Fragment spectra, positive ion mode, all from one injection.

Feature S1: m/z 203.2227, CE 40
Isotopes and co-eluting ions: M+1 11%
112.1120, 1000
129.1385, 642 <C7H17N2+ (*CCCCNCCCN)>
84.0807, 141 <C5H10N+>
58.0653, 111 <C3H8N+>
86.0962, 110 <C5H12N+>
191.1383, 58
82.9751, 48
77.0042, 48
60.0869, 41
Assignment: [M+H]+ of C10H26N4, probably Spermine, NCCCNCCCCNCCCN. Class: Organonitrogen compounds. (p = 0.74). tR 1413 s.
Candidates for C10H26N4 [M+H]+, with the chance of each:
- Spermine, NCCCNCCCCNCCCN 0.74
- other 0.26

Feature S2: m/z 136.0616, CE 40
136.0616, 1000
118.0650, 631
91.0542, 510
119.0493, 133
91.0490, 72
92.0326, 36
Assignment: Tentative composition C5H6N5+. Much of the strong signal is not assigned to this ion. The spectrum may be mixed. tR 1415 s.

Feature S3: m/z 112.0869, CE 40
112.0871, 1000 <C5H10N3+ precursor>
95.0606, 637 <C5H7N2+ (NH3 lost)>
70.0652, 365 <C4H8N+ (CH2N2 lost)>
84.0807, 253
63.0240, 84
84.9321, 83
Assignment: Ion C5H10N3+, likely [M+H]+ of C5H9N3; structure open. (p = 0.79) The spectrum may be mixed. tR 1417 s.
Candidates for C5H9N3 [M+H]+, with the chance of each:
- Betazole, NCCc1ccn[nH]1 0.25
- 4-methyl-4,5-dihydropyrimidin-2-amine, CC1CC=NC(N)=N1 0.03
- other 0.72

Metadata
Source: Mus musculus
Acquired on: Thermo Q Exactive Orbitrap
Extract: 80% methanol
Material: T cells
Run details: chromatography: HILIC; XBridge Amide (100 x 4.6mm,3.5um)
